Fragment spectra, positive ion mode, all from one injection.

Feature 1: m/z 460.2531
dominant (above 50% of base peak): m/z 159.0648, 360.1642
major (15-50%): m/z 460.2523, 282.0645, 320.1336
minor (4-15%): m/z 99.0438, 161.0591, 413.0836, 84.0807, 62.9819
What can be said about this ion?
Likely formula C22H37NO9 ([M+H]+, ion C22H38NO9+). It comes off at 3.2 min.
Ranked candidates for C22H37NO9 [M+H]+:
0.18 COC(=O)CCC(=O)OCCOC(=O)CCC(=O)OCCN1C(C)(C)CC(O)CC1(C)C (in silico)
0.82 other
Assigned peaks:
84.0807 C5H10N+
99.0438 C5H7O2+
159.0648 C7H11O4+
161.0591 C10H9O2+
320.1336 C13H22NO8+
360.1642 C16H26NO8+
460.2523 C22H38NO9+ (precursor)

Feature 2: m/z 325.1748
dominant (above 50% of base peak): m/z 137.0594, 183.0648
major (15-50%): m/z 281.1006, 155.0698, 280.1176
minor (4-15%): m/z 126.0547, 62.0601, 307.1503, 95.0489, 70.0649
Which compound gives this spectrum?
Ion formula probably C16H25N2O5+. This scan alone may not settle the call. It comes off at 3.2 min.
Assigned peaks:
62.0601 C2H8NO+
70.0649 C4H8N+
95.0489 C6H7O+
126.0547 C6H8NO2+
137.0594 C8H9O2+
155.0698 C8H11O3+
183.0648 C9H11O4+
280.1176 C14H18NO5+ (loss of C2H7N)

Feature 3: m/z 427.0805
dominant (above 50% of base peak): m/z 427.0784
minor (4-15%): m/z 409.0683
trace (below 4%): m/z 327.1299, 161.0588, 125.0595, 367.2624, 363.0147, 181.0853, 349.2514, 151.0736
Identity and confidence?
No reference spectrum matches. Formula: undetermined. Low-mass fragments fit 125.0595 C7H9O2+. It comes off at 3.2 min.

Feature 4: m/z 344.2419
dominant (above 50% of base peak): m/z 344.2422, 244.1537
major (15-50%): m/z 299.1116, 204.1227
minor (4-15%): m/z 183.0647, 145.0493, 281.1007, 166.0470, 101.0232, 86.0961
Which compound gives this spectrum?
Likely formula C18H33NO5 ([M+H]+, ion C18H34NO5+). Class: Fatty Acyls. This scan alone may not settle the call. It comes off at 3.2 min.
Assigned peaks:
86.0961 C5H12N+
101.0232 C4H5O3+
145.0493 C6H9O4+
183.0647 C9H11O4+
204.1227 C9H18NO4+
244.1537 C12H22NO4+
344.2422 C18H34NO5+ (precursor)

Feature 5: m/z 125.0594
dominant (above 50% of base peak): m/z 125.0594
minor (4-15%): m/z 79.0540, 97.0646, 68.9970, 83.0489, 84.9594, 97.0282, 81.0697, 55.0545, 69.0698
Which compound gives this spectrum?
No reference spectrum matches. Formula: undetermined. Mass differences fit CO to 97.0646, C2H2O to 83.0489, CH2O2 to 79.0540, C4H8 to 68.9970. Low-mass fragments fit 97.0646 C6H9O+, 97.0282 C5H5O2+, 83.0489 C5H7O+, 81.0697 C6H9+, 79.0540 C6H7+, 69.0698 C5H9+, 55.0545 C4H7+. It comes off at 3.2 min.

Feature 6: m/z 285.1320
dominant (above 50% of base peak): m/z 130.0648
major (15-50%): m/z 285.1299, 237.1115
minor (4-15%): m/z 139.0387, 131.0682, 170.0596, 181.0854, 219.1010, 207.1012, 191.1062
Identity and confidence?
Reads as calcium adduct ion (CaC8H25N2O6+). It comes off at 3.2 min.

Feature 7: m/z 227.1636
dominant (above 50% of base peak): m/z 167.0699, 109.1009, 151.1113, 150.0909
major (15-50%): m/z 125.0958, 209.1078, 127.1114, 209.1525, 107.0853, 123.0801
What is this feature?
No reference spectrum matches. Formula: undetermined. Mass differences fit H2O to 209.1525. Low-mass fragments fit 151.1113 C10H15O+, 127.1114 C8H15O+, 125.0958 C8H13O+, 123.0801 C8H11O+, 109.1009 C8H13+, 107.0853 C8H11+. It comes off at 3.3 min.

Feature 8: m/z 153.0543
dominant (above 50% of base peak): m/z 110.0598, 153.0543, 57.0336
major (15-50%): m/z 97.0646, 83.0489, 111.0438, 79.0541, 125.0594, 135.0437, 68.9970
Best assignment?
Composition C8H9O3+; not identified further. It comes off at 3.3 min.
Assigned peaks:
57.0336 C3H5O+ (loss of C5H4O2)
68.9970 C3HO2+ (loss of C5H8O)
79.0541 C6H7+ (loss of C2H2O3)
83.0489 C5H7O+ (loss of C3H2O2)
97.0646 C6H9O+ (loss of C2O2)
111.0438 C6H7O2+ (loss of C2H2O)
125.0594 C7H9O2+ (loss of CO)
135.0437 C8H7O2+ (loss of H2O)
153.0543 C8H9O3+ (precursor)

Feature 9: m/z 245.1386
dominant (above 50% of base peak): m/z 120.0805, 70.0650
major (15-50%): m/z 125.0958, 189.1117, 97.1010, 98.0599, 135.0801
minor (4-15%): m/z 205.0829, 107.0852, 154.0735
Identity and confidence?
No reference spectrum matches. Candidate ion formulas, none certain: C13H17N4O+, score 0.17. Low-mass fragments fit 125.0958 C8H13O+, 120.0805 C8H10N+, 107.0852 C8H11+, 98.0599 C5H8NO+, 97.1010 C7H13+, 70.0650 C4H8N+. Often a marker: 120.0805 (phenylalanine immonium), 70.0650 (proline immonium); isomers are possible. It comes off at 3.3 min.

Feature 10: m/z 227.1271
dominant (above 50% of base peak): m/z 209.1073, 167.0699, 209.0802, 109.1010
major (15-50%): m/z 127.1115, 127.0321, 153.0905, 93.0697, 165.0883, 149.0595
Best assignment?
Ion formula probably C12H19O4+. It comes off at 3.3 min.
Ranked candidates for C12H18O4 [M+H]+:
0.14 C=C1CC(C(=O)OC)(C(=O)OCC)CC1C
0.07 O=C1CCC(=O)OCC2CCCCC2CO1
0.79 other
Assigned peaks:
93.0697 C7H9+
109.1010 C8H13+
127.1115 C8H15O+
149.0595 C9H9O2+ (loss of C3H10O2)
153.0905 C9H13O2+ (loss of C3H6O2)
167.0699 C9H11O3+ (loss of C3H8O)

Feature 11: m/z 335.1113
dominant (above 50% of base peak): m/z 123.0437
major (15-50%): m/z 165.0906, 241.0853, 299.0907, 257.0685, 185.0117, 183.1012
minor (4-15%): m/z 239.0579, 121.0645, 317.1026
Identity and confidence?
Ion formula probably C17H19O7+. It comes off at 3.3 min.
Assigned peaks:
121.0645 C8H9O+
123.0437 C7H7O2+
165.0906 C10H13O2+
183.1012 C10H15O3+
241.0853 C15H13O3+ (loss of C2H6O4)
299.0907 C17H15O5+ (loss of 2 H2O)

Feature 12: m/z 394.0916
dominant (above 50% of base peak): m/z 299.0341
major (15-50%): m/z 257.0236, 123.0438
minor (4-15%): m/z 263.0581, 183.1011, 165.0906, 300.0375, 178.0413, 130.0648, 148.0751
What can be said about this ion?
Likely formula C15H18Cl2N2O5 ([M+NH4]+, ion C15H22Cl2N3O5+). It comes off at 3.3 min.
Ranked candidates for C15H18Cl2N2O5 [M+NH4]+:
0.20 CC(=O)Nc1ccc(C(O)C(COC(C)=O)NC(=O)C(Cl)Cl)cc1 (in silico)
0.80 other
Assigned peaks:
123.0438 C7H7O2+
130.0648 C9H8N+
148.0751 C9H10NO+
165.0906 C10H13O2+
178.0413 C10H9ClN+
183.1011 C10H15O3+
257.0236 C11H11Cl2N2O+
263.0581 C13H12ClN2O2+
299.0341 C13H13Cl2N2O2+ (loss of C2H9NO3)

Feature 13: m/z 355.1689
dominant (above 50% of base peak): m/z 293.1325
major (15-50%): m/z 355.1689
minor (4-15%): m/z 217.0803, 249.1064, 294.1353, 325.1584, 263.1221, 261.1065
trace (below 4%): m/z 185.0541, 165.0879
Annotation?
Ion formula probably C12H24N6NaO5+. It comes off at 3.3 min.
Ranked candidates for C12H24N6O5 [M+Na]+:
0.20 COCN(COC)c1nc(NCO)nc(N(COC)COC)n1
0.15 COCNc1nc(N(CO)COC)nc(N(COC)COC)n1
0.65 other
Assigned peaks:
217.0803 C6H11N5O4+•
249.1064 C8H14N6NaO2+
263.1221 C9H16N6NaO2+ (loss of C3H8O3)
293.1325 C10H18N6NaO3+ (loss of C2H6O2)
325.1584 C11H22N6NaO4+ (loss of CH2O)
355.1689 C12H24N6NaO5+ (precursor)

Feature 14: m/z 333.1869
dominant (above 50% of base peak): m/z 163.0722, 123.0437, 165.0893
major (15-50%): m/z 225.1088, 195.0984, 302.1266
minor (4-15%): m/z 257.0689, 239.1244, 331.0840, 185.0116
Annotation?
Tentatively COCNc1nc(N(CO)COC)nc(N(COC)COC)n1 or a related isomer (C12H24N6O5, [M+H]+). It comes off at 3.3 min.
Ranked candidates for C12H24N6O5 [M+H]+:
0.30 COCN(COC)c1nc(NCO)nc(N(COC)COC)n1
0.14 COCNc1nc(N(CO)COC)nc(N(COC)COC)n1
0.03 COCN(C)c1nc(N(CO)COC)nc(N(CO)COC)n1
0.53 other
Assigned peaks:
123.0437 C7H7O2+
163.0722 C6H7N6+
165.0893 C8H11N3O+•
239.1244 C9H15N6O2+ (loss of C3H10O3)

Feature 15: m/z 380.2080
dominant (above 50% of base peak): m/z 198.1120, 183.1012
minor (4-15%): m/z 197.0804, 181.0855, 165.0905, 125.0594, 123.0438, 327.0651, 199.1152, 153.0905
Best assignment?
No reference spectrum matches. Candidate ion formulas, none certain: C17H34NO6S+, score 0.24. Low-mass fragments fit 125.0594 C7H9O2+, 123.0438 C7H7O2+. It comes off at 3.3 min.

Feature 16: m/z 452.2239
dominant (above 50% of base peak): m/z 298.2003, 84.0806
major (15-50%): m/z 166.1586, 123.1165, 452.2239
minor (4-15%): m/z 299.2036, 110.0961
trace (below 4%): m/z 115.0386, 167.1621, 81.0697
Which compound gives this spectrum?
Tentatively COC(=O)CCC(=O)OCCN1C(C)(C)CC(OC(=O)CCC(=O)OC)CC1(C)C (C21H35NO8, [M+Na]+). It comes off at 3.4 min.
Ranked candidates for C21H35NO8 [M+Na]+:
0.52 COC(=O)CCC(=O)OCCN1C(C)(C)CC(OC(=O)CCC(=O)OC)CC1(C)C
0.48 other
Assigned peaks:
84.0806 C5H10N+
110.0961 C7H12N+
123.1165 C9H15+
166.1586 C11H20N+
298.2003 C16H28NO4+
452.2239 C21H35NNaO8+ (precursor)

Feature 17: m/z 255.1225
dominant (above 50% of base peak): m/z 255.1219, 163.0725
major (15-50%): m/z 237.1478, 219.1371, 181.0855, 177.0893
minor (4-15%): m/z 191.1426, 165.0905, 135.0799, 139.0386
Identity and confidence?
Likely formula C13H18O5 ([M+H]+, ion C13H19O5+). It comes off at 3.4 min.

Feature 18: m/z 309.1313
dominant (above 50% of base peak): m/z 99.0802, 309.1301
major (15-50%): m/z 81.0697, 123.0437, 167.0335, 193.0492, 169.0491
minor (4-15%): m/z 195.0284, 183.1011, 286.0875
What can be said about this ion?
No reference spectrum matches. Candidate ion formulas, none certain: C16H21O6+, score 0.23. Low-mass fragments fit 169.0491 C8H9O4+, 123.0437 C7H7O2+, 99.0802 C6H11O+, 81.0697 C6H9+. It comes off at 3.4 min.

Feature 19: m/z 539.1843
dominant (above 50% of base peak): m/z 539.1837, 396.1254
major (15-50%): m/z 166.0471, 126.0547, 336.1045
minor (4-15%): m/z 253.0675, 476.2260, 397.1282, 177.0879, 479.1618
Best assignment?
Ion formula probably C22H32N2NaO12+. It comes off at 3.4 min.
Ranked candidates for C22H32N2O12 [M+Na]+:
0.04 CC(=O)OC(COC(=O)CN1CCCC1=O)C(O)C(O)C(COC(=O)CN1CCCC1=O)OC(C)=O (in silico)
0.04 CC(=O)OCC(OC(=O)CN1CCCC1=O)C(O)C(O)C(COC(C)=O)OC(=O)CN1CCCC1=O (in silico)
0.03 CC(=O)OCC(OC(=O)C1CCCN1C=O)C(O)C(O)C(COC(C)=O)OC(=O)C1CCCN1C=O (in silico)
0.89 other
Assigned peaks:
126.0547 C6H8NO2+
166.0471 C6H9NNaO3+
177.0879 C9H14NaO2+
253.0675 C10H14NaO6+
336.1045 C14H19NNaO7+
396.1254 C16H23NNaO9+
479.1618 C20H28N2NaO10+ (loss of C2H4O2)
539.1837 C22H32N2NaO12+ (precursor)

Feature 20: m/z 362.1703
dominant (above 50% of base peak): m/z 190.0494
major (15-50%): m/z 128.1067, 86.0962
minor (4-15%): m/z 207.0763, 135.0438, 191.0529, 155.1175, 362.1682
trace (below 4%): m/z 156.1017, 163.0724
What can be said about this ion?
Ion formula probably C18H24N3O5+. It comes off at 3.5 min.
Assigned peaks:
86.0962 C5H12N+
128.1067 C7H14NO+
135.0438 C8H7O2+
155.1175 C8H15N2O+
190.0494 C10H8NO3+
207.0763 C10H11N2O3+
362.1682 C18H24N3O5+ (precursor)

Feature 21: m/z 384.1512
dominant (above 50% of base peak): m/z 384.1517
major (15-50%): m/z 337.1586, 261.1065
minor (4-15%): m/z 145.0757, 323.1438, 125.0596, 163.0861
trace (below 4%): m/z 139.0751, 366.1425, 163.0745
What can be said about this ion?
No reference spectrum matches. Candidate ion formulas, none certain: C18H21F3N3O3+, score 0.16. Low-mass fragments fit 145.0757 C9H9N2+, 139.0751 C8H11O2+, 125.0596 C7H9O2+. It comes off at 3.5 min.

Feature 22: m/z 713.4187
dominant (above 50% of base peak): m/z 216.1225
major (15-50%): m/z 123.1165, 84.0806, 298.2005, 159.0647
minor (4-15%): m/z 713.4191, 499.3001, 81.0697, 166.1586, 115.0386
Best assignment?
Ion formula probably C36H61N2O12+. It comes off at 3.5 min.
Assigned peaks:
81.0697 C6H9+
84.0806 C5H10N+
115.0386 C5H7O3+
123.1165 C9H15+
159.0647 C7H11O4+
166.1586 C11H20N+
216.1225 C10H18NO4+
298.2005 C16H28NO4+
499.3001 C25H43N2O8+
713.4191 C36H61N2O12+ (precursor)

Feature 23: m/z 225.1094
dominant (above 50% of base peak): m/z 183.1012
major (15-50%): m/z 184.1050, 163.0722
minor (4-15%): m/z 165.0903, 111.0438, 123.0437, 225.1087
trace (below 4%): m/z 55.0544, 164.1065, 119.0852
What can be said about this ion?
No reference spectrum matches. Candidate ion formulas, none certain: C10H18NaO4+, score 0.08. It comes off at 3.5 min.

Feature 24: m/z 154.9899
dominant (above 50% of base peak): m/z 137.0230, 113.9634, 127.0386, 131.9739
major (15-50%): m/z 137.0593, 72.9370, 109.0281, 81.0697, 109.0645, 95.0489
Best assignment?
Reads as iron adduct ion (FeC4H7N2O+). It comes off at 3.5 min.

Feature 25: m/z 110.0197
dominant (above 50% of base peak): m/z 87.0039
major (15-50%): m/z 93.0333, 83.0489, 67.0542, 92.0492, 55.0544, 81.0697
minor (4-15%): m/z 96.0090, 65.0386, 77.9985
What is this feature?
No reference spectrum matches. Formula: undetermined. Low-mass fragments fit 65.0386 C5H5+. It comes off at 3.5 min.

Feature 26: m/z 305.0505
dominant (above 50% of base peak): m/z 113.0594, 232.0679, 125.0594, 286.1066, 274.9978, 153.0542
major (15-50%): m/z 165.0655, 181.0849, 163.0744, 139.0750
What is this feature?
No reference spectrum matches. Formula: undetermined. Low-mass fragments fit 113.0594 C6H9O2+. It comes off at 3.5 min.

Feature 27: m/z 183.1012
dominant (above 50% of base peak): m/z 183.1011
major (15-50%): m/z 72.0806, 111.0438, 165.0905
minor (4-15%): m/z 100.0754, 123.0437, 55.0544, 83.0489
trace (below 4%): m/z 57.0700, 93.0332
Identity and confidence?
Likely formula C10H14O3 ([M+H]+, ion C10H15O3+). It comes off at 3.6 min.
Assigned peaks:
55.0544 C4H7+
57.0700 C4H9+
83.0489 C5H7O+
93.0332 C6H5O+ (loss of C4H10O2)
111.0438 C6H7O2+ (loss of C4H8O)
123.0437 C7H7O2+ (loss of C3H8O)
165.0905 C10H13O2+ (loss of H2O)
183.1011 C10H15O3+ (precursor)

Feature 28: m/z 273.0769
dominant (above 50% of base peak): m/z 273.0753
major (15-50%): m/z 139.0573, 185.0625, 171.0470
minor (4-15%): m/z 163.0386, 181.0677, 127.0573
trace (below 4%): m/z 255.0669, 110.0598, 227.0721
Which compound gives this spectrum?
Ion formula probably C15H13O5+. It comes off at 3.6 min.

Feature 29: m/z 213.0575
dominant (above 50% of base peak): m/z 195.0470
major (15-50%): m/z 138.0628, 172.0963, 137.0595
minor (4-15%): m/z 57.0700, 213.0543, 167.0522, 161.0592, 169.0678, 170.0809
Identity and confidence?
Ion formula probably C10H13O3S+. This ion alone may not settle the call. It comes off at 3.6 min.
Assigned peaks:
57.0700 C4H9+
137.0595 C8H9O2+ (loss of C2H4OS)
161.0592 C10H9O2+ (loss of H4OS)
167.0522 C9H11OS+ (loss of CH2O2)
169.0678 C9H13OS+ (loss of CO2)
195.0470 C10H11O2S+ (loss of H2O)

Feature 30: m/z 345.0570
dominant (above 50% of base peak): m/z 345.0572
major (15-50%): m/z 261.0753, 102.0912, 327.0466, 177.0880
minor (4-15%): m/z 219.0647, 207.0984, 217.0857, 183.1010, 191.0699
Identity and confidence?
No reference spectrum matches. Formula: undetermined. Mass differences fit H2O to 327.0466. Low-mass fragments fit 102.0912 C5H12NO+. It comes off at 3.6 min.

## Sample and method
Sample origin: Alternaria
Acquired on: Q Exactive
Method: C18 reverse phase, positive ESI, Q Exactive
Material: fungal culture extract
Extract: ethyl acetate
Time: 3 weeks
Study: Chemical and Genetic Fungal Diversity
Repository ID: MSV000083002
